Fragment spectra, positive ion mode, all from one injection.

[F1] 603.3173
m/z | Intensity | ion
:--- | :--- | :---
70.0664 | 17 | C4H8N+
119.0479 | 13 | 
147.0751 | 14 | 
197.1303 | 56 | 
215.1411 | 15 | 
226.1157 | 13 | C5H16N5O5+
229.1598 | 13 | C16H21O+
233.1337 | 14 | 
242.1565 | 13 | C16H20NO+
244.1306 | 100 | 
245.1229 | 15 | 
261.1238 | 26 | C14H17N2O3+
360.1925 | 17 | 
603.3108 | 17 | precursor
Call: Likely formula C29H42N6O8 ([M+H]+, ion C29H43N6O8+). (p = 0.74). Eluted at 2.1 min.
Structure candidates for C29H42N6O8 [M+H]+, most likely first: CC(C)C(N)C(=O)N1CCCC1C(=O)NC(Cc1ccc(O)cc1)C(=O)N1CCCC1C(=O)NC(CCC(N)=O)C(=O)O 39% | CC(C)C(NC(=O)C1CCCN1)C(=O)NC(Cc1ccc(O)cc1)C(=O)NC(CCC(N)=O)C(=O)N1CCCC1C(=O)O (in silico) 5% | not listed 56%

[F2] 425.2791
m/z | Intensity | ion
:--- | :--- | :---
70.0629 | 21 | 
86.0954 | 10 | C5H12N+
98.0592 | 11 | C5H8NO+
169.1346 | 95 | C9H17N2O+
170.1399 | 16 | 
183.1495 | 100 | C10H19N2O+
184.1498 | 18 | 
185.1662 | 12 | C10H21N2O+
197.1280 | 66 | C10H17N2O2+
211.1463 | 95 | 
212.1490 | 17 | 
215.1394 | 100 | C10H19N2O3+
310.2152 | 21 | 
312.1911 | 21 | C15H26N3O4+ loss of C6H11NO
Call: Likely formula C21H36N4O5 ([M+H]+, ion C21H37N4O5+). A better scan would help confirm this. (p = 0.87). Eluted at 2.5 min.
Structure candidates for C21H36N4O5 [M+H]+, most likely first: CC(C)CC(N)C(=O)N1CCCC1C(=O)NC(C(=O)N1CCCC1C(=O)O)C(C)C (in silico) 12% | CCC(C)C(N)C(=O)N1CCCC1C(=O)NC(C(=O)N1CCCC1C(=O)O)C(C)C (in silico) 4% | not listed 84%

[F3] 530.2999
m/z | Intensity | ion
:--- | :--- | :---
120.0792 | 10 | C8H10N+
128.0961 | 10 | 
155.0815 | 40 | C7H11N2O2+
209.0529 | 9 | C4H9N4O6+
217.1247 | 15 | C14H17O2+
229.1609 | 100 | C16H21O+
230.1509 | 15 | C10H20N3O3+
231.0872 | 9 | 
252.1360 | 11 | 
284.1261 | 9 | 
286.1731 | 10 | 
314.1540 | 11 | 
325.0358 | 11 | 
383.2300 | 14 | 
Call: [M+H]+ of C27H39N5O6; a weak lead is CCC(C)C(NC(=O)C1CCCN1C(=O)CNC(=O)C1CCCN1C(=O)C(N)Cc1ccccc1)C(=O)O or something close to it. A better scan would help confirm this. (p = 0.51). Eluted at 2.6 min.
Structure candidates for C27H39N5O6 [M+H]+, most likely first: CCC(C)C(NC(=O)C1CCCN1C(=O)CNC(=O)C1CCCN1C(=O)C(N)Cc1ccccc1)C(=O)O 29% | CC(C)CC(NC(=O)C1CCCN1C(=O)CNC(=O)C1CCCN1C(=O)C(N)Cc1ccccc1)C(=O)O (in silico) 7% | CCC(C)C(NC(=O)C1CCCN1C(=O)C(Cc1ccccc1)NC(=O)C1CCCN1C(=O)CN)C(=O)O 3% | not listed 61%

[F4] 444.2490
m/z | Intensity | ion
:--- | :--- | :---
84.0454 | 5 | C4H6NO+
86.0938 | 10 | 
130.0424 | 8 | 
147.0770 | 34 | C5H11N2O3+
148.0826 | 8 | 
173.1275 | 31 | C8H17N2O2+
185.0925 | 5 | C8H13N2O3+
185.1579 | 6 | 
227.0992 | 10 | C5H15N4O6+
230.1203 | 6 | 
231.0931 | 23 | 
244.1313 | 100 | 
245.1339 | 13 | 
250.0960 | 6 | 
Call: Likely formula C19H33N5O7 ([M+H]+, ion C19H34N5O7+). A better scan would help confirm this. (p = 0.82). Eluted at 2.0 min.

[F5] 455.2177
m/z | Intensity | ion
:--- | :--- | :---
84.0395 | 9 | 
155.0715 | 9 | C8H11O3+
181.0993 | 11 | C14H13+
196.0642 | 9 | 
197.1248 | 9 | C5H17N4O4+
211.1103 | 10 | 
212.1612 | 8 | 
213.0813 | 10 | C4H13N4O6+
215.1395 | 100 | C10H19N2O3+
216.1441 | 13 | 
229.1537 | 10 | C11H21N2O3+
245.1172 | 26 | C15H17O3+
261.0702 | 9 | C9H13N2O7+ loss of C11H18N2O
309.1695 | 9 | 
Call: Likely formula C20H30N4O8 ([M+H]+, ion C20H31N4O8+). A better scan would help confirm this. (p = 0.87). Eluted at 2.1 min.
Structure candidates for C20H30N4O8 [M+H]+, most likely first: CC(C)C(NC(=O)C1CCCN1C(=O)C(CCC(=O)O)NC(=O)C1CCC(=O)N1)C(=O)O (in silico) 18% | not listed 82%

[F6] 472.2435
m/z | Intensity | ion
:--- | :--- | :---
102.0553 | 18 | C4H8NO2+
180.1121 | 49 | C9H14N3O+
181.0966 | 44 | C9H13N2O2+
183.1145 | 52 | C9H15N2O2+
208.1088 | 100 | C10H14N3O2+
209.0941 | 36 | 
227.0997 | 23 | C5H15N4O6+
229.1192 | 44 | C10H17N2O4+
261.1236 | 17 | C14H17N2O3+
338.1429 | 24 | 
344.1741 | 16 | 
355.1585 | 32 | C15H23N4O6+ loss of C5H11NO2
454.2318 | 54 | C20H32N5O7+ loss of H2O
455.2409 | 15 | 
Call: Likely formula C20H33N5O8 ([M+H]+, ion C20H34N5O8+). A better scan would help confirm this. (p = 0.86). Eluted at 1.9 min.

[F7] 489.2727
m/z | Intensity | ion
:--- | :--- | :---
98.0601 | 22 | C5H8NO+
116.0719 | 26 | C5H10NO2+
136.0791 | 49 | 
183.1491 | 75 | C10H19N2O+
184.1482 | 19 | 
211.1438 | 100 | C11H19N2O2+
212.1470 | 17 | 
217.1307 | 26 | C8H17N4O3+
229.1518 | 20 | 
233.1290 | 90 | C13H17N2O2+
245.1219 | 29 | C9H17N4O4+
261.1249 | 66 | 
279.1352 | 46 | 
374.2134 | 15 | 
Call: [M+H]+ of C25H36N4O6; a weak lead is CC(C)CC(N)C(=O)N1CCCC1C(=O)NC(Cc1ccc(O)cc1)C(=O)N1CCCC1C(=O)O or something close to it. (p = 0.52). Eluted at 2.5 min.
Structure candidates for C25H36N4O6 [M+H]+, most likely first: CC(C)CC(N)C(=O)N1CCCC1C(=O)NC(Cc1ccc(O)cc1)C(=O)N1CCCC1C(=O)O 34% | CCC(C)C(N)C(=O)N1CCCC1C(=O)NC(Cc1ccc(O)cc1)C(=O)N1CCCC1C(=O)O (in silico) 6% | not listed 60%

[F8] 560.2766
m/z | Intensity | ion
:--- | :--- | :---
120.0829 | 7 | 
141.1013 | 14 | C7H13N2O+
169.0975 | 38 | C8H13N2O2+
217.1323 | 11 | C13H17N2O+
245.1166 | 100 | C15H17O3+
246.1184 | 17 | 
263.1441 | 4 | 
298.1543 | 3 | 
316.1703 | 6 | 
360.1895 | 4 | 
392.1821 | 5 | 
393.1757 | 4 | 
413.2154 | 4 | 
560.2695 | 5 | precursor
Call: [M+H]+ of C27H37N5O8; probably CC(N)C(=O)N1CCCC1C(=O)NC(Cc1ccccc1)C(=O)N1CCCC1C(=O)NC(CCC(=O)O)C(=O)O or a near isomer. Likely class: Polypeptides. (p = 0.76). Eluted at 2.4 min.
Structure candidates for C27H37N5O8 [M+H]+, most likely first: CC(N)C(=O)N1CCCC1C(=O)NC(Cc1ccccc1)C(=O)N1CCCC1C(=O)NC(CCC(=O)O)C(=O)O 76% | not listed 24%

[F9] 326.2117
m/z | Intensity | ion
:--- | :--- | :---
70.0692 | 12 | 
84.0803 | 11 | C5H10N+
116.0714 | 38 | C5H10NO2+
172.0384 | 10 | C10H6NO2+ loss of C6H22N2O2
180.0454 | 14 | 
183.1465 | 37 | 
190.0383 | 14 | 
192.0916 | 11 | 
208.1024 | 18 | 
211.1461 | 20 | C11H19N2O2+ loss of C5H9NO2
213.1275 | 44 | C15H17O+ loss of CH11N3O3
215.1408 | 41 | 
229.1568 | 100 | 
276.1743 | 16 | 
Call: Best ion formula, uncertain: C16H28N3O4+. A better scan would help confirm this. (p = 0.79). Eluted at 2.2 min.
Structure candidates for C16H27N3O4 [M+H]+, most likely first: Pro-Ile-Pro, CCC(C)C(NC(=O)C1CCCN1)C(=O)N1CCCC1C(=O)O 15% | Pro-Leu-Pro, CC(C)CC(NC(=O)C1CCCN1)C(=O)N1CCCC1C(=O)O 13% | Pro-Pro-Ile, CCC(C)C(NC(=O)C1CCCN1C(=O)C1CCCN1)C(=O)O 3% | not listed 69%

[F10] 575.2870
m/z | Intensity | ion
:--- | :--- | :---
120.0826 | 50 | C8H10N+
195.0864 | 13 | 
215.1416 | 24 | 
217.1311 | 56 | 
226.1152 | 15 | C5H16N5O5+
244.1161 | 10 | 
245.1332 | 49 | 
275.0638 | 11 | 
331.1633 | 41 | 
336.2086 | 12 | C21H26N3O+
428.2115 | 100 | 
429.2056 | 11 | 
446.2365 | 10 | 
526.7825 | 11 | 
Call: [M+H]+ of C27H38N6O8; a weak lead is NC(=O)CCC(NC(=O)C1CCCN1C(=O)C1CCCN1C(=O)C(N)Cc1ccccc1)C(=O)NC(CO)C(=O)O or something close to it. A better scan would help confirm this. (p = 0.70). Eluted at 2.0 min.
Structure candidates for C27H38N6O8 [M+H]+, most likely first: NC(=O)CCC(NC(=O)C1CCCN1C(=O)C1CCCN1C(=O)C(N)Cc1ccccc1)C(=O)NC(CO)C(=O)O 70% | not listed 30%

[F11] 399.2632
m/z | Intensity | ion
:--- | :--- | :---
70.0621 | 10 | 
110.0714 | 14 | C5H8N3+
143.1165 | 11 | C7H15N2O+
183.1498 | 18 | C10H19N2O+
185.0491 | 7 | 
217.1197 | 7 | 
226.1242 | 8 | 
229.1567 | 100 | 
230.1639 | 14 | 
255.1512 | 9 | C16H19N2O+ loss of C3H16N2O4
270.1279 | 7 | 
304.1484 | 7 | 
324.2091 | 7 | 
369.1902 | 7 | 
Call: Likely formula C19H34N4O5 ([M+H]+, ion C19H35N4O5+). A better scan would help confirm this. (p = 0.75). Eluted at 2.4 min.
Structure candidates for C19H34N4O5 [M+H]+, most likely first: CCC(C)C(NC(=O)C1CCCN1C(=O)C(NC(=O)C(C)N)C(C)C)C(=O)O 18% | not listed 82%

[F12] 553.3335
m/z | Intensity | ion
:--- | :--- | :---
70.0610 | 11 | 
169.0966 | 19 | C8H13N2O2+
183.1511 | 16 | C10H19N2O+
211.1529 | 12 | 
212.1036 | 20 | C9H14N3O3+
217.1354 | 12 | C13H17N2O+
229.1552 | 100 | C11H21N2O3+
230.1191 | 31 | C14H16NO2+
244.1324 | 57 | C15H18NO2+
245.1177 | 50 | 
309.1497 | 16 | C9H21N6O6+
325.1914 | 19 | 
343.2020 | 11 | 
440.2477 | 15 | C20H34N5O6+ loss of C6H11NO
Call: Likely formula C26H44N6O7 ([M+H]+, ion C26H45N6O7+). A better scan would help confirm this. (p = 0.81). Eluted at 2.4 min.
Structure candidates for C26H44N6O7 [M+H]+, most likely first: CC(C)CC(N)C(=O)N1CCCC1C(=O)NC(C(=O)N1CCCC1C(=O)NC(CCC(N)=O)C(=O)O)C(C)C 30% | CCC(C)C(N)C(=O)N1CCCC1C(=O)NC(C(=O)N1CCCC1C(=O)NC(CCC(N)=O)C(=O)O)C(C)C (in silico) 6% | not listed 64%

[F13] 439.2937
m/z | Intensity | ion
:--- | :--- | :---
70.0548 | 11 | 
86.0968 | 37 | C5H12N+
98.0577 | 11 | 
102.0511 | 11 | 
116.0689 | 14 | 
126.0361 | 12 | 
183.1491 | 100 | C10H19N2O+
211.1430 | 53 | C11H19N2O2+
213.1236 | 30 | C10H17N2O3+
229.1535 | 74 | C11H21N2O3+
234.1199 | 10 | 
308.6645 | 10 | 
326.2035 | 61 | C16H28N3O4+ loss of C6H11NO
327.2040 | 13 | 
Call: Likely formula C22H38N4O5 ([M+H]+, ion C22H39N4O5+). Likely class: Polypeptides. A better scan would help confirm this. (p = 0.88). Eluted at 2.4 min.
Structure candidates for C22H38N4O5 [M+H]+, most likely first: CCC(C)C(N)C(=O)N1CCCC1C(=O)NC(CC(C)C)C(=O)N1CCCC1C(=O)O (in silico) 6% | CC(C)CC(N)C(=O)N1CCCC1C(=O)NC(CC(C)C)C(=O)N1CCCC1C(=O)O (in silico) 5% | CCC(C)C(NC(=O)C1CCCN1C(=O)C(N)CC(C)C)C(=O)N1CCCC1C(=O)O (in silico) 3% | not listed 86%

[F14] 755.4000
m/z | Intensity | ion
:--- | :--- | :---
167.0784 | 13 | 
183.1463 | 9 | 
184.1071 | 11 | C8H14N3O2+
195.0783 | 6 | 
203.0673 | 8 | 
212.1054 | 53 | 
213.1028 | 9 | C13H13N2O+
229.1552 | 100 | C11H21N2O3+
230.1608 | 9 | 
309.1485 | 8 | 
326.1792 | 6 | 
440.2500 | 78 | 
441.2475 | 18 | 
527.2429 | 10 | 
Call: Likely formula C33H54N8O12 ([M+H]+, ion C33H55N8O12+). (p = 0.87). Eluted at 2.6 min.

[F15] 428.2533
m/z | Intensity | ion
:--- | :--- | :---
70.0627 | 8 | 
86.0929 | 10 | 
130.0515 | 17 | C5H8NO3+
147.0776 | 30 | C5H11N2O3+
149.0822 | 5 | 
169.0243 | 5 | C6H5N2O4+
183.1509 | 9 | C10H19N2O+
185.1186 | 6 | C10H17O3+
213.1243 | 7 | C10H17N2O3+
217.1210 | 9 | C14H17O2+
227.1026 | 14 | C10H15N2O4+
244.1304 | 100 | C10H18N3O4+ loss of C9H16N2O2
245.1315 | 10 | 
314.1628 | 6 | 
Call: Likely formula C19H33N5O6 ([M+H]+, ion C19H34N5O6+). Likely class: Polypeptides. A better scan would help confirm this. (p = 0.87). Eluted at 1.9 min.
Structure candidates for C19H33N5O6 [M+H]+, most likely first: CCC(C)C(NC(=O)C(C)N)C(=O)N1CCCC1C(=O)NC(CCC(N)=O)C(=O)O (in silico) 11% | CC(C)CC(NC(=O)C(C)N)C(=O)N1CCCC1C(=O)NC(CCC(N)=O)C(=O)O (in silico) 7% | not listed 82%

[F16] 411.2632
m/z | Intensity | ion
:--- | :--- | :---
70.0671 | 7 | 
86.0945 | 11 | 
110.0715 | 5 | C5H8N3+
116.0694 | 16 | C5H10NO2+
127.0865 | 6 | C6H11N2O+
130.0511 | 7 | C5H8NO3+
141.0755 | 5 | C5H9N4O+
147.0792 | 30 | 
171.1465 | 22 | 
213.1252 | 100 | 
214.1235 | 8 | C14H16NO+ loss of C6H19N3O4
227.1022 | 11 | C10H15N2O4+ loss of C10H20N2O
244.1292 | 80 | C10H18N3O4+ loss of C10H17NO
312.1963 | 6 | 
Call: [M+H]+ of C20H34N4O5; a weak lead is CC(C)C(N)C(=O)NC(C(=O)N1CCCC1C(=O)N1CCCC1C(=O)O)C(C)C or something close to it. A better scan would help confirm this. (p = 0.57). Eluted at 1.9 min.
Structure candidates for C20H34N4O5 [M+H]+, most likely first: CC(C)C(N)C(=O)NC(C(=O)N1CCCC1C(=O)N1CCCC1C(=O)O)C(C)C 57% | not listed 43%

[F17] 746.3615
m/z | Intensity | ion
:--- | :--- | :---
70.0642 | 10 | C4H8N+
147.1106 | 25 | 
217.1350 | 63 | 
218.1381 | 15 | 
226.1517 | 23 | C6H20N5O4+
244.1676 | 100 | 
259.0768 | 31 | 
292.1296 | 10 | 
356.1258 | 9 | 
475.1980 | 20 | 
488.2807 | 19 | 
682.3569 | 35 | 
683.3538 | 19 | 
746.3549 | 57 | precursor
Call: Best ion formula, uncertain: C35H52N7O9S+. A better scan would help confirm this. (p = 0.70). Eluted at 2.3 min.
Structure candidates for C35H51N7O9S [M+H]+, most likely first: CS(=O)CCC(NC(=O)C1CCC(=O)N1)C(=O)N1CCCC1C(=O)NC(Cc1ccccc1)C(=O)N1CCCC1C(=O)NC(CCCCN)C(=O)O (in silico) 12% | not listed 88%

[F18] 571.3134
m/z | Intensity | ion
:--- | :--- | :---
201.1300 | 10 | 
213.1088 | 11 | 
215.1402 | 71 | C10H19N2O3+
217.1150 | 10 | 
230.1158 | 100 | 
231.1172 | 20 | 
232.1049 | 9 | C7H14N5O4+
243.1316 | 62 | 
244.1328 | 22 | 
251.1451 | 9 | 
259.1009 | 11 | 
279.1270 | 10 | 
329.1831 | 12 | 
341.1966 | 11 | 
Call: Likely formula C25H42N6O9 ([M+H]+, ion C25H43N6O9+). A better scan would help confirm this. (p = 0.89). Eluted at 2.2 min.
Structure candidates for C25H42N6O9 [M+H]+, most likely first: CCC(C)C(NC(=O)C(N)CCC(=O)O)C(=O)NC(C(=O)N1CCCC1C(=O)NC(CC(N)=O)C(=O)O)C(C)C 40% | not listed 60%

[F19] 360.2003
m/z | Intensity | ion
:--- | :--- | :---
70.0645 | 11 | C4H8N+
104.0520 | 9 | C4H10NS+
181.1014 | 3 | 
201.1055 | 5 | C9H17N2OS+ loss of C7H13NO3
229.1562 | 100 | C11H21N2O3+ loss of C5H9NOS
230.1585 | 17 | 
312.1888 | 3 | 
Call: Best ion formula, uncertain: C16H30N3O4S+. A better scan would help confirm this. (p = 0.57). Eluted at 2.4 min.
Structure candidates for C16H29N3O4S [M+H]+, most likely first: Met-Pro-Ile, CCC(C)C(NC(=O)C1CCCN1C(=O)C(N)CCSC)C(=O)O 21% | Met-Pro-Leu, CSCCC(N)C(=O)N1CCCC1C(=O)NC(CC(C)C)C(=O)O 6% | CSCCC(N)C(=O)N1CCC(C(=O)NC(C(=O)O)C(C)C)CC1 3% | not listed 70%

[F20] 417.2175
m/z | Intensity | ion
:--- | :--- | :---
70.0666 | 36 | C4H8N+
86.0832 | 7 | 
120.0808 | 16 | C8H10N+
127.0877 | 71 | C6H11N2O+
128.0876 | 12 | 
155.0815 | 100 | C7H11N2O2+
156.0889 | 18 | 
202.1074 | 9 | C9H16NO4+
263.1385 | 10 | C14H19N2O3+ loss of C7H10N2O2
274.1549 | 26 | C15H20N3O2+ loss of C6H9NO3
302.1153 | 12 | 
325.1967 | 11 | 
371.1398 | 9 | 
396.1433 | 8 | 
Call: Best ion formula, uncertain: C21H29N4O5+. A better scan would help confirm this. (p = 0.67). Eluted at 2.5 min.
Structure candidates for C21H28N4O5 [M+H]+, most likely first: NC(Cc1ccccc1)C(=O)N1CCCC1C(=O)NCC(=O)N1CCCC1C(=O)O 20% | NCC(=O)N1CCCC1C(=O)NC(Cc1ccccc1)C(=O)N1CCCC1C(=O)O (in silico) 4% | not listed 76%

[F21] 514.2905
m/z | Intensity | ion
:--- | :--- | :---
116.0740 | 19 | 
155.0771 | 40 | 
169.1338 | 25 | C9H17N2O+
183.1567 | 18 | 
187.0684 | 35 | 
190.0771 | 16 | 
229.1524 | 100 | C11H21N2O3+
230.1602 | 18 | C9H20N5O2+
243.1326 | 31 | 
284.1243 | 56 | C12H18N3O5+
302.1340 | 28 | 
383.1915 | 21 | C17H27N4O6+ loss of C6H13NO2
415.2135 | 58 | 
416.2238 | 40 | C20H34NO8+ loss of C3H6N4
Call: Likely formula C23H39N5O8 ([M+H]+, ion C23H40N5O8+). A better scan would help confirm this. (p = 0.90). Eluted at 2.4 min.

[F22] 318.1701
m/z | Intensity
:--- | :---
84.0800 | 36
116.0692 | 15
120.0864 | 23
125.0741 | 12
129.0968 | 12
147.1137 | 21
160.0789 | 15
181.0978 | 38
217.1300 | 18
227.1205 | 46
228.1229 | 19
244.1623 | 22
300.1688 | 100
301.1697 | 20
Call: Best ion formula, uncertain: C18H24NO4+. A better scan would help confirm this. Much of the strong signal is not assigned to this ion. Eluted at 2.1 min.

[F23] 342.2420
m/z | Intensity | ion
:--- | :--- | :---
74.0645 | 4 | 
86.0970 | 19 | C5H12N+
138.0930 | 4 | C8H12NO+
167.1562 | 4 | C10H19N2+ loss of C7H13NO4
170.0530 | 6 | 
183.1495 | 11 | C10H19N2O+ loss of C7H13NO3
197.1302 | 8 | 
211.1406 | 7 | 
213.1217 | 5 | C10H17N2O3+ loss of C7H15NO
220.1256 | 5 | 
229.1552 | 100 | C11H21N2O3+ loss of C6H11NO
230.1581 | 6 | 
237.1292 | 4 | 
297.1500 | 4 | 
Call: [M+H]+ of C17H31N3O4; a weak lead is diprotin A, CCC(C)C(N)C(=O)N1CCCC1C(=O)NC(C(=O)O)C(C)CC or something close to it. A better scan would help confirm this. (p = 0.51). Eluted at 2.4 min.
Structure candidates for C17H31N3O4 [M+H]+, most likely first: diprotin A, CCC(C)C(N)C(=O)N1CCCC1C(=O)NC(C(=O)O)C(C)CC 17% | Leu-Pro-Ile, CCC(C)C(NC(=O)C1CCCN1C(=O)C(N)CC(C)C)C(=O)O 3% | Ile-Pro-Leu, CCC(C)C(N)C(=O)N1CCCC1C(=O)NC(CC(C)C)C(=O)O 3% | not listed 77%

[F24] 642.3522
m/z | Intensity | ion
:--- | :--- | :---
115.0886 | 11 | 
143.1196 | 9 | C7H15N2O+
226.1173 | 100 | C10H16N3O3+
227.1313 | 14 | C13H15N4+
241.0857 | 9 | 
258.1144 | 14 | 
355.1608 | 28 | 
356.1653 | 13 | 
357.1777 | 14 | 
454.2238 | 10 | 
455.2157 | 15 | 
472.2383 | 60 | 
473.2440 | 16 | 
474.2387 | 9 | C22H36NO10+ loss of C6H12N6
Call: Best ion formula, uncertain: C28H48N7O10+. A better scan would help confirm this. (p = 0.66). Eluted at 2.4 min.

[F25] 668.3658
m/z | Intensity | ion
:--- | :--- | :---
115.0893 | 13 | 
167.0824 | 14 | C8H11N2O2+
195.0746 | 14 | 
201.1245 | 12 | C9H17N2O3+
212.1035 | 97 | C9H14N3O3+
229.1543 | 100 | C11H21N2O3+
230.1561 | 31 | 
264.1225 | 11 | 
267.1333 | 11 | 
309.1570 | 12 | 
343.1948 | 11 | 
346.1803 | 10 | 
440.2474 | 62 | 
441.2569 | 16 | 
Call: Likely formula C30H49N7O10 ([M+H]+, ion C30H50N7O10+). A better scan would help confirm this. (p = 0.76). Eluted at 2.6 min.

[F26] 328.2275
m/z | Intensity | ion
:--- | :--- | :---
70.0644 | 11 | C4H8N+
116.0739 | 9 | 
120.0444 | 4 | C7H6NO+
166.1364 | 5 | 
183.1529 | 14 | 
208.1073 | 8 | 
213.1209 | 5 | C10H17N2O3+ loss of C6H13NO
214.1248 | 4 | C14H16NO+ loss of C2H14N2O3
215.1417 | 100 | C15H19O+ loss of CH11N3O3
216.1375 | 8 | C14H18NO+ loss of C2H12N2O3
226.1180 | 5 | C10H16N3O3+ loss of C6H14O
229.1577 | 36 | 
230.1563 | 13 | C15H20NO+ loss of CH10N2O3
244.1344 | 5 | 
Call: Likely formula C16H29N3O4 ([M+H]+, ion C16H30N3O4+). A better scan would help confirm this. (p = 0.84). Eluted at 2.3 min.
Structure candidates for C16H29N3O4 [M+H]+, most likely first: Ile-Pro-Val, CCC(C)C(N)C(=O)N1CCCC1C(=O)NC(C(=O)O)C(C)C 13% | Diprotin B, CC(C)CC(NC(=O)C1CCCN1C(=O)C(N)C(C)C)C(=O)O 9% | CCC(C)C(NC(=O)C1CCCN1C(=O)C(N)C(C)C)C(=O)O 7% | Leu-Pro-Val, CC(C)CC(N)C(=O)N1CCCC1C(=O)NC(C(=O)O)C(C)C 3% | not listed 68%

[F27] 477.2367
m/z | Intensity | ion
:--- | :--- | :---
150.0541 | 23 | C8H8NO2+
151.0628 | 34 | 
157.0953 | 29 | C7H13N2O2+
167.0886 | 11 | C10H15S+
168.0672 | 14 | 
185.0925 | 22 | C8H13N2O3+
214.0560 | 23 | 
229.1554 | 100 | C11H21N2O3+
230.1500 | 10 | C10H20N3O3+
233.1365 | 9 | 
249.0934 | 44 | 
312.1868 | 9 | 
369.2198 | 10 | 
378.1269 | 20 | 
Call: Likely formula C20H36N4O7S ([M+H]+, ion C20H37N4O7S+). A better scan would help confirm this. (p = 0.79). Eluted at 2.1 min.
Structure candidates for C20H36N4O7S [M+H]+, most likely first: CCC(C)C(NC(=O)C1CCCN1C(=O)C(CCS(C)=O)NC(=O)C(N)C(C)O)C(=O)O (in silico) 7% | CC(C)CC(NC(=O)C1CCCN1C(=O)C(CCS(C)=O)NC(=O)C(N)C(C)O)C(=O)O (in silico) 3% | not listed 90%

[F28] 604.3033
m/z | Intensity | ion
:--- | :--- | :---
136.0780 | 69 | 
169.1376 | 26 | 
197.1270 | 42 | 
217.1222 | 17 | C14H17O2+
227.1038 | 45 | C10H15N2O4+
229.1238 | 19 | C15H17O2+
233.1271 | 90 | 
244.1264 | 27 | 
245.1138 | 23 | C10H17N2O5+
261.1243 | 100 | 
326.1718 | 54 | 
360.1913 | 30 | 
461.2385 | 20 | 
489.2352 | 61 | C24H33N4O7+ loss of C5H9NO2
Call: Likely formula C29H41N5O9 ([M+H]+, ion C29H42N5O9+). A better scan would help confirm this. (p = 0.85). Eluted at 2.3 min.
Structure candidates for C29H41N5O9 [M+H]+, most likely first: beta-casochemotide-1, CC(C)C(NC(=O)C1CCCN1C(=O)C(N)Cc1ccc(O)cc1)C(=O)NC(CCC(=O)O)C(=O)N1CCCC1C(=O)O 43% | not listed 57%

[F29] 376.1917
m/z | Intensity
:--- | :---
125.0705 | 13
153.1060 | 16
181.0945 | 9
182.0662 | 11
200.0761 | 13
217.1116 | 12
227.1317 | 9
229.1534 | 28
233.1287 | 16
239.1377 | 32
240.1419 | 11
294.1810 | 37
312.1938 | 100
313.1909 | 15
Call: Best ion formula, uncertain: C19H26N3O5+. A better scan would help confirm this. Eluted at 1.9 min.

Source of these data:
Source: Pseudomonas aeruginosa
Acquired on: microTOF LC
Study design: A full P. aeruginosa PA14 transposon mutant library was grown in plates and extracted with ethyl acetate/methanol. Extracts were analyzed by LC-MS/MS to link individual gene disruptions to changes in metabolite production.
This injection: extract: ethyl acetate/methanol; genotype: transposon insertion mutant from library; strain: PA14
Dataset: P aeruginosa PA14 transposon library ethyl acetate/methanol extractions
